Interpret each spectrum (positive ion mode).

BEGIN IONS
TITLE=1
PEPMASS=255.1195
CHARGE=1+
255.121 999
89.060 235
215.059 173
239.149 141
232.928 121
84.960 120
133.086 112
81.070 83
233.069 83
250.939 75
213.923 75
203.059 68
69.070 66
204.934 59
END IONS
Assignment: Small ions: 89.060 C4H9O2+, 81.070 C6H9+, 69.070 C5H9+. Often a marker: 89.060 (polyethylene glycol unit); isomers are possible. It comes off at 0.7 min.

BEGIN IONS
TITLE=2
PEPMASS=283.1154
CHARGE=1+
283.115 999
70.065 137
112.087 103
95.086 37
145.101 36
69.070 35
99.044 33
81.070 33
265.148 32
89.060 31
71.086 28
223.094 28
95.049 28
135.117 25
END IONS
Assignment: Neutral losses: C2H4O2 to 223.094. Small ions: 145.101 C11H13+, 135.117 C10H15+, 99.044 C5H7O2+, 95.086 C7H11+, 89.060 C4H9O2+, 81.070 C6H9+, 71.086 C5H11+, 70.065 C4H8N+, 69.070 C5H9+. Often a marker: 89.060 (polyethylene glycol unit), 70.065 (proline immonium); isomers are possible. It comes off at 0.6 min.

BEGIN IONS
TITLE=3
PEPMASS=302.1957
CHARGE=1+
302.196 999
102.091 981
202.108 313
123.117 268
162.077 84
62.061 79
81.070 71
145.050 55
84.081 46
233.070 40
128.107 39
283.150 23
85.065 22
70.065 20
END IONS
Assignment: [M+H]+ of C15H27NO5; a weak lead is CC1(C)CC(OC(=O)CCC(=O)O)CC(C)(C)N1CCO or something close to it. It comes off at 0.6 min.
Structure candidates for C15H27NO5 [M+H]+, most likely first: CC1(C)CC(O)CC(C)(C)N1CCOC(=O)CCC(=O)O, p=30%; CC1(C)CC(OC(=O)CCC(=O)O)CC(C)(C)N1CCO, p=30%; not listed, p=40%
Peak assignments: 62.061 = C2H8NO+; 81.070 = C6H9+; 84.081 = C5H10N+; 102.091 = C5H12NO+; 123.117 = C9H15+; 145.050 = C6H9O4+; 162.077 = C6H12NO4+; 202.108 = C9H16NO4+; 302.196 = C15H28NO5+ precursor

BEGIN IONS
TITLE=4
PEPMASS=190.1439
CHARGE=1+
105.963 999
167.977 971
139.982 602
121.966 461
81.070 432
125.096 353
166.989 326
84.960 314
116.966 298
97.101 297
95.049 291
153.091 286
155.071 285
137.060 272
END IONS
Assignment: Composition C9H20NO3+; not identified further. This scan alone may not settle the call. Some main peaks are unassigned, so the spectrum may be mixed. It comes off at 0.6 min.

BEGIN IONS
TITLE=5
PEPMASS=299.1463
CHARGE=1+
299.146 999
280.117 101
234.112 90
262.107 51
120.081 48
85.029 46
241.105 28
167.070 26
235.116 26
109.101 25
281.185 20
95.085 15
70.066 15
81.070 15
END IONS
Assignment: Small ions: 120.081 C8H10N+, 109.101 C8H13+, 95.085 C7H11+, 85.029 C4H5O2+, 81.070 C6H9+, 70.066 C4H8N+. Often a marker: 120.081 (phenylalanine immonium); isomers are possible. It comes off at 0.6 min.

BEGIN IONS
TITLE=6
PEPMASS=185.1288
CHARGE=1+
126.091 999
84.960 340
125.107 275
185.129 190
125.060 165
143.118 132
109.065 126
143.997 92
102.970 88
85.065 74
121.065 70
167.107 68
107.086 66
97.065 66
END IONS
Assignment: Likely formula C9H16N2O2 ([M+H]+, ion C9H17N2O2+). It comes off at 0.7 min.
Structure candidates for C9H16N2O2 [M+H]+, most likely first: N-[3-(2-oxopyrrolidin-1-yl)propyl]acetamide, CC(=O)NCCCN1CCCC1=O, p=33%; not listed, p=67%
Peak assignments: 85.065 = C5H9O+; 97.065 = C6H9O+ (C3H8N2O lost); 107.086 = C8H11+ (CH6N2O2 lost); 109.065 = C7H9O+ (C2H8N2O lost); 121.065 = C8H9O+ (CH8N2O lost); 125.060 = C7H9O2+ (C2H8N2 lost); 126.091 = C7H12NO+ (C2H5NO lost); 143.118 = C7H15N2O+ (C2H2O lost); 185.129 = C9H17N2O2+ precursor

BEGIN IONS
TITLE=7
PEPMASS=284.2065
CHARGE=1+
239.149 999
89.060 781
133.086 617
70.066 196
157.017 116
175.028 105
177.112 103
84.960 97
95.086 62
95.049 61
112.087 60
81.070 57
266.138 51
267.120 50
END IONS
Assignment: Likely formula C12H26O6 ([M+NH4]+, ion C12H30NO6+). Class: Organooxygen compounds. It comes off at 0.7 min.
Structure candidates for C12H26O6 [M+NH4]+, most likely first: 3,6,9,12,15-Pentaoxaheptadecan-1-ol, CCOCCOCCOCCOCCOCCO, p=54%; not listed, p=46%
Peak assignments: 81.070 = C6H9+; 89.060 = C4H9O2+; 95.049 = C6H7O+; 95.086 = C7H11+; 239.149 = C10H23O6+ (C2H7N lost)

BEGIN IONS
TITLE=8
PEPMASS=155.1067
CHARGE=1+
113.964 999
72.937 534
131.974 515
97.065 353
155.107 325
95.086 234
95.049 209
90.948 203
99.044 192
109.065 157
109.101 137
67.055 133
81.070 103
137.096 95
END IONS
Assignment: Likely formula C9H14O2 ([M+H]+, ion C9H15O2+). Some main peaks are unassigned, so the spectrum may be mixed. It comes off at 0.6 min.

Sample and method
Sample origin: Homo sapiens
MS platform: Q Exactive
Material: nasal cavity
Method: C18 positive ESI, Q Exactive
Clinical group: healthy
Extract: ethanol-water (9:1)
Title: Amerindians UrbanizationGradient
